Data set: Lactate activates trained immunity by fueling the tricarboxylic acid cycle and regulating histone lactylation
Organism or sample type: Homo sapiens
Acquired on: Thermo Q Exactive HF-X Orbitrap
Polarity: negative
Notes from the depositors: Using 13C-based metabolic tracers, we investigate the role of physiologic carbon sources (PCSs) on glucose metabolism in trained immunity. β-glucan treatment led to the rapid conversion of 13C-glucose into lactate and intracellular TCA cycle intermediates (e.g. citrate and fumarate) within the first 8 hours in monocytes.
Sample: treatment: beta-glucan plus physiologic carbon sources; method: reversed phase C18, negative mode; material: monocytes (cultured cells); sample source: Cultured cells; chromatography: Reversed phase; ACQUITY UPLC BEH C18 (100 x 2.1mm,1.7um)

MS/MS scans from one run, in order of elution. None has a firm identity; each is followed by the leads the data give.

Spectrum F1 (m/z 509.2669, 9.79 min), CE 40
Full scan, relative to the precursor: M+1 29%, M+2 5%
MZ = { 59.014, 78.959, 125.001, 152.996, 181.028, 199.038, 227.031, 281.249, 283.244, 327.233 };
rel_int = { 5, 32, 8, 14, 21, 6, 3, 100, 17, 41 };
ion = ["C2H3O2-", "O3P-", "C2H6O4P-", "C3H6O5P-", "", "", "", "C18H33O2-", "C21H31-", ""]
ID: Tentative composition C27H42O7P-. Estimated probability 0.87.

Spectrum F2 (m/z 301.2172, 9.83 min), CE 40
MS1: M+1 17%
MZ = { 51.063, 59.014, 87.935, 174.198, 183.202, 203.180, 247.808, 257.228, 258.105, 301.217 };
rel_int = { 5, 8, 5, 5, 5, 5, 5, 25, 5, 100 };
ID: Ion formula C20H29O2-; adduct and structure open. Possibly formed in the source.

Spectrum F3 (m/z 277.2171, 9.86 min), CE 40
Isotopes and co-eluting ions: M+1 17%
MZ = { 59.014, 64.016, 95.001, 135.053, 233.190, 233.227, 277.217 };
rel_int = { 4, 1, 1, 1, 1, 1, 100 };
ion = ["C2H3O2-", "", "", "", "C16H25O-", "C17H29-", "C18H29O2- (precursor)"]
ID: C18H29O2-; most likely C18H30O2 as [M-H]-. No structure assigned. Estimated probability 0.70.

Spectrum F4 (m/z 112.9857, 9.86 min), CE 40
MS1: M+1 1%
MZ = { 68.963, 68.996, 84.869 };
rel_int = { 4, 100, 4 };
ion = ["", "CF3-", ""]
ID: [M-H]- of C2HF3O2; best candidate, uncertain: Trifluoroacetic acid, O=C(O)C(F)(F)F. Estimated probability 0.56.
Ranked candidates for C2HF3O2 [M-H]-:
  Trifluoroacetic acid, O=C(O)C(F)(F)F: 56%
  2,2-difluoro-2-hydroxyacetyl fluoride, O=C(F)C(O)(F)F: 9%
  difluoromethyl carbonofluoridate, O=C(F)OC(F)F: 4%
  not listed: 31%

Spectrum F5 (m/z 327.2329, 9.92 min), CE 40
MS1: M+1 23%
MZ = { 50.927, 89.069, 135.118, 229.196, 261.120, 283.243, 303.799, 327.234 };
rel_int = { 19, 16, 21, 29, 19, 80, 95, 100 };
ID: C22H31O2-; most likely C22H32O2 as [M-H]-. No structure assigned.

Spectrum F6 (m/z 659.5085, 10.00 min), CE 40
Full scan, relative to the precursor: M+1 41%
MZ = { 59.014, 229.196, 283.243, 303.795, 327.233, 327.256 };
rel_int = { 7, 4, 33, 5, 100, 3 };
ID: Candidate ion formulas, none certain: C44H67O4- (78% of fragment height); C37H71O9- (78% of fragment height).

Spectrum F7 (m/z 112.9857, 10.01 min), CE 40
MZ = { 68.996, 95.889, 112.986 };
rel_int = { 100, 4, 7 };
ion = ["CF3-", "", "C2F3O2- (precursor)"]
ID: [M-H]- of C2HF3O2, probably Trifluoroacetic acid, O=C(O)C(F)(F)F. A better scan would help confirm this. Estimated probability 0.78.
Ranked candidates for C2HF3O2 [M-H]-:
  Trifluoroacetic acid, O=C(O)C(F)(F)F: 78%
  not listed: 22%

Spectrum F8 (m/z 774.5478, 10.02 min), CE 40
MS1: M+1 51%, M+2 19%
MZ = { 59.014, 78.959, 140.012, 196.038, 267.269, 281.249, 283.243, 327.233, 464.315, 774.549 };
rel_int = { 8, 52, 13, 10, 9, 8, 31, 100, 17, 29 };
ion = ["C2H3O2-", "O3P-", "C2H7NO4P-", "", "C18H35O-", "C18H33O2-", "C21H31-", "", "", "C45H77NO7P- (precursor)"]
ID: A weak lead: PE O-40:7, C45H78NO7P, [M-H]-. Estimated probability 0.58.

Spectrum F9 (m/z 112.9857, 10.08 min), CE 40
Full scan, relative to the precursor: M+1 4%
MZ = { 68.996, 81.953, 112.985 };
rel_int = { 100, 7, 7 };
ion = ["CF3-", "", "C2F3O2- (precursor)"]
ID: [M-H]- of C2HF3O2; best candidate, uncertain: Trifluoroacetic acid, O=C(O)C(F)(F)F. Class: Carboxylic acids and derivatives. Estimated probability 0.53.
Ranked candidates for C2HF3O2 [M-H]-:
  Trifluoroacetic acid, O=C(O)C(F)(F)F: 53%
  not listed: 47%

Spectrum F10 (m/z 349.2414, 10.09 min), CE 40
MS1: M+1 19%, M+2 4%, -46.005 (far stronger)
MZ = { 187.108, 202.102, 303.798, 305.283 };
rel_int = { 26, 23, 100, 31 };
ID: Ion formula C21H33O4-; adduct and structure open. This ion alone may not settle the call. Some main peaks are unassigned, so the spectrum may be mixed.

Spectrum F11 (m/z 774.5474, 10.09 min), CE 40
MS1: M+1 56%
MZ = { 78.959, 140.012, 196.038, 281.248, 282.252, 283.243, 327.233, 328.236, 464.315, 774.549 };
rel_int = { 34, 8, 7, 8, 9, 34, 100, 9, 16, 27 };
ion = ["O3P-", "C2H7NO4P-", "", "C18H33O2-", "", "C21H31-", "", "", "", "C45H77NO7P- (precursor)"]
ID: A weak lead: PE O-40:7, C45H78NO7P, [M-H]-. Estimated probability 0.58.

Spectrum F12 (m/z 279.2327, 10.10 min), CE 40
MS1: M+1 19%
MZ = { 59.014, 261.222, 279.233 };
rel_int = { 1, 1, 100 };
ion = ["C2H3O2-", "C18H29O-", "C18H31O2- (precursor)"]
ID: Likely the lipid FA 18:2 (C18H32O2, [M-H]-). Estimated probability 0.81.

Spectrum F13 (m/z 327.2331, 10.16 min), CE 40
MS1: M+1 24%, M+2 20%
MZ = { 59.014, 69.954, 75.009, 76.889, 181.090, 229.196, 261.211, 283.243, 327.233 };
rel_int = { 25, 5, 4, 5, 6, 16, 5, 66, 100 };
ion = ["C2H3O2-", "", "", "", "", "", "", "", "C20H32NaO2- (precursor)"]
ID: Likely the lipid FA 20:3 (C20H34O2, [M+Na-2H]-). This ion alone may not settle the call. Estimated probability 0.80.

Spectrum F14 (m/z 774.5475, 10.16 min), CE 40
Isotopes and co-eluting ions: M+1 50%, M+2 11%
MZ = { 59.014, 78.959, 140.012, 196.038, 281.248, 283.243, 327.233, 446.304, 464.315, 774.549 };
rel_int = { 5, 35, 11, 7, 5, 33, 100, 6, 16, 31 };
ion = ["C2H3O2-", "O3P-", "C2H7NO4P-", "", "C18H33O2-", "C21H31-", "", "C23H45NO5P-", "", "C45H77NO7P- (precursor)"]
ID: A weak lead: PE O-40:7, C45H78NO7P, [M-H]-. Estimated probability 0.58.

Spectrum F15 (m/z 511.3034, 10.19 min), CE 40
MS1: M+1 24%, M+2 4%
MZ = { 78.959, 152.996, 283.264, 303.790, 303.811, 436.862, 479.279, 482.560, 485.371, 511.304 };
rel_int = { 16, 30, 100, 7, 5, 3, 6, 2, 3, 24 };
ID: Candidate ion formulas, none certain: C24H48O9P- (66% of fragment height).

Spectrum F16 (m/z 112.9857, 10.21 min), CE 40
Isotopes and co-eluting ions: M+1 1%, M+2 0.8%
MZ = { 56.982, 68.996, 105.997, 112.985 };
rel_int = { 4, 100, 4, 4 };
ion = ["", "CF3-", "", "C2F3O2- (precursor)"]
ID: [M-H]- of C2HF3O2; best candidate, uncertain: Trifluoroacetic acid, O=C(O)C(F)(F)F. Estimated probability 0.56.
Ranked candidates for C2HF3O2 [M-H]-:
  Trifluoroacetic acid, O=C(O)C(F)(F)F: 56%
  2,2-difluoro-2-hydroxyacetyl fluoride, O=C(F)C(O)(F)F: 8%
  difluoromethyl carbonofluoridate, O=C(F)OC(F)F: 3%
  not listed: 33%

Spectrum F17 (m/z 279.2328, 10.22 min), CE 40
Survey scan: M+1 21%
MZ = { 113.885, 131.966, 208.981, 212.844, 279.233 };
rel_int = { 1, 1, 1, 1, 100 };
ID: Ion formula C18H31O2-; adduct and structure open. A better scan would help confirm this.

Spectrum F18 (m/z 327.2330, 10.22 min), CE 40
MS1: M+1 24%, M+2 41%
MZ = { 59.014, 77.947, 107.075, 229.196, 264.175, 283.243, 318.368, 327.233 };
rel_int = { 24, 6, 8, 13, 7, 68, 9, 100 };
ion = ["C2H3O2-", "", "", "", "", "", "", "C20H32NaO2- (precursor)"]
ID: Likely the lipid FA 20:3 (C20H34O2, [M+Na-2H]-). This ion alone may not settle the call. Estimated probability 0.86.

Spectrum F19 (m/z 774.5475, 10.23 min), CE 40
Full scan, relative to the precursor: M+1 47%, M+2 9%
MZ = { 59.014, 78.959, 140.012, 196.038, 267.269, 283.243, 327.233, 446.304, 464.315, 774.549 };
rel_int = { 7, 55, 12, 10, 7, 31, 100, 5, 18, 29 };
ion = ["C2H3O2-", "O3P-", "C2H7NO4P-", "", "C18H35O-", "C21H31-", "", "C23H45NO5P-", "", "C45H77NO7P- (precursor)"]
ID: A weak lead: PE O-40:7, C45H78NO7P, [M-H]-. Estimated probability 0.58.

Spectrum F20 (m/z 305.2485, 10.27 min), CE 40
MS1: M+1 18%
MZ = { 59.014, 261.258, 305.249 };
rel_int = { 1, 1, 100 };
ion = ["C2H3O2-", "C19H33-", "C20H33O2- (precursor)"]
ID: A weak lead: FA 20:3, C20H34O2, [M-H]-. Estimated probability 0.55.

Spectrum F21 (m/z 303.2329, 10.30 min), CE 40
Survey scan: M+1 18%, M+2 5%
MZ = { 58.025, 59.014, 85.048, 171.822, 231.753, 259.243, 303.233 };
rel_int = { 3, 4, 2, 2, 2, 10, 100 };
ion = ["", "C2H3O2-", "", "", "", "C19H31-", "C20H31O2- (precursor)"]
ID: C20H31O2-; most likely C20H32O2 as [M-H]-. No structure assigned. Estimated probability 0.75.

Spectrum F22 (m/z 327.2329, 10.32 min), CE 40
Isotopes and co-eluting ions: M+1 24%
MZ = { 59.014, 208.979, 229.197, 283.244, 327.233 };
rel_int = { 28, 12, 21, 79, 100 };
ion = ["C2H3O2-", "", "C17H25-", "", "C20H32NaO2- (precursor)"]
ID: Likely the lipid FA 20:3 (C20H34O2, [M+Na-2H]-). This ion alone may not settle the call. Estimated probability 0.87.

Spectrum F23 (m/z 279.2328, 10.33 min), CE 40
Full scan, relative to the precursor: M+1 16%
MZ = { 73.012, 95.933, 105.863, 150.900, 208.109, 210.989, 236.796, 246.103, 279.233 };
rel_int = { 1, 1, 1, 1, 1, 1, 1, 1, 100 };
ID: Tentative composition C18H31O2-. Possibly formed in the source.

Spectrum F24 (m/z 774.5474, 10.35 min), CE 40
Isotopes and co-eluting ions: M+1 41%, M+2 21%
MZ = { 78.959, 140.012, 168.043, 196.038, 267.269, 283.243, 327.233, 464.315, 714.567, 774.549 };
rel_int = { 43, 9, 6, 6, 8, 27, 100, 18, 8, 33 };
ion = ["O3P-", "C2H7NO4P-", "C4H11NO4P-", "C5H11NO5P-", "C18H35O-", "C21H31-", "", "", "", "C45H77NO7P- (precursor)"]
ID: A weak lead: PE O-40:7, C45H78NO7P, [M-H]-. Estimated probability 0.57.

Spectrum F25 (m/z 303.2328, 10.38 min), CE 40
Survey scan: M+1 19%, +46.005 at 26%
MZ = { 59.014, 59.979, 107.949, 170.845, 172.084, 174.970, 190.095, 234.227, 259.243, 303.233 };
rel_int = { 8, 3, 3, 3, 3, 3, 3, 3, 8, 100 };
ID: Ion formula C20H31O2-; adduct and structure open. A better scan would help confirm this.

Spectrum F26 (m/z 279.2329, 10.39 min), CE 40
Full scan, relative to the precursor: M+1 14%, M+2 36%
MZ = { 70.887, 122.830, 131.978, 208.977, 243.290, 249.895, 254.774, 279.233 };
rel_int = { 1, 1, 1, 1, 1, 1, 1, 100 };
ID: Ion formula C18H31O2-; adduct and structure open. Possibly formed in the source.

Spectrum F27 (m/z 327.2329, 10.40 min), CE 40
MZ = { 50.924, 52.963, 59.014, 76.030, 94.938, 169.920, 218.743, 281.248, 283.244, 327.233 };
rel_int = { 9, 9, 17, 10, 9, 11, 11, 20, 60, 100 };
ion = ["", "", "C2H3O2-", "", "", "", "", "", "", "C20H32NaO2- (precursor)"]
ID: Likely the lipid FA 20:3 (C20H34O2, [M+Na-2H]-). This ion alone may not settle the call. Estimated probability 0.88. The spectrum may be mixed.

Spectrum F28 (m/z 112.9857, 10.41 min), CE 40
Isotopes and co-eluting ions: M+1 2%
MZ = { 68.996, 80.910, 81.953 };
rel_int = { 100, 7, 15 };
ion = ["CF3-", "", ""]
ID: [M-H]- of C2HF3O2; best candidate, uncertain: Trifluoroacetic acid, O=C(O)C(F)(F)F. Estimated probability 0.56.
Ranked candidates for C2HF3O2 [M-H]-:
  Trifluoroacetic acid, O=C(O)C(F)(F)F: 56%
  2,2-difluoro-2-hydroxyacetyl fluoride, O=C(F)C(O)(F)F: 9%
  difluoromethyl carbonofluoridate, O=C(F)OC(F)F: 4%
  not listed: 31%

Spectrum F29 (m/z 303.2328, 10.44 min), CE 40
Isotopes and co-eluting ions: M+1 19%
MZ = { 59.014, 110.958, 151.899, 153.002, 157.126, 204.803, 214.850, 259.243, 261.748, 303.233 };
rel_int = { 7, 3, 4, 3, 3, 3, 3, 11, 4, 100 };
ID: Tentative composition C20H31O2-. Possibly formed in the source.

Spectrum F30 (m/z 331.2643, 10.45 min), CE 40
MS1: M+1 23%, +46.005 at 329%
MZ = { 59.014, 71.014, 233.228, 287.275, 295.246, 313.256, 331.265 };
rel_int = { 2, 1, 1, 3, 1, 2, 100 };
ion = ["C2H3O2-", "C3H3O2-", "C17H29-", "C21H35-", "C22H31-", "C22H33O-", "C22H35O2- (precursor)"]
ID: C22H35O2-; most likely C22H36O2 as [M-H]-. No structure assigned. Estimated probability 0.98.

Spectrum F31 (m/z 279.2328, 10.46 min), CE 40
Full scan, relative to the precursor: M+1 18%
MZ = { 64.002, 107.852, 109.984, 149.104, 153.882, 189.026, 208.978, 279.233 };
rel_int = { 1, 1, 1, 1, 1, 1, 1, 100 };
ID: Ion formula C18H31O2-; adduct and structure open. Possibly formed in the source.

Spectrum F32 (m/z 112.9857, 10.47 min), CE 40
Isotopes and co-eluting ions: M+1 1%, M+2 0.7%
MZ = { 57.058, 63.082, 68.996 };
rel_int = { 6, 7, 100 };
ion = ["", "", "CF3-"]
ID: [M-H]- of C2HF3O2; best candidate, uncertain: Trifluoroacetic acid, O=C(O)C(F)(F)F. Estimated probability 0.56.
Ranked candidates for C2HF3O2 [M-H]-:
  Trifluoroacetic acid, O=C(O)C(F)(F)F: 56%
  2,2-difluoro-2-hydroxyacetyl fluoride, O=C(F)C(O)(F)F: 9%
  3,3,4-trifluorodioxetane, FC1OOC1(F)F: 4%
  not listed: 31%

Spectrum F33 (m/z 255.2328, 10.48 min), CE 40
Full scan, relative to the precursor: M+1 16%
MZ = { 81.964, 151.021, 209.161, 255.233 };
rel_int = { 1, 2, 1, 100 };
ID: Ion formula C16H31O2-; adduct and structure open. Possibly formed in the source.

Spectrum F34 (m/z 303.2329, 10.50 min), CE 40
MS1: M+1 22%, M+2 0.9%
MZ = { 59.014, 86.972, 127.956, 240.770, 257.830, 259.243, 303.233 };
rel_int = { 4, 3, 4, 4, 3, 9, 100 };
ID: Tentative composition C20H31O2-. Possibly formed in the source.
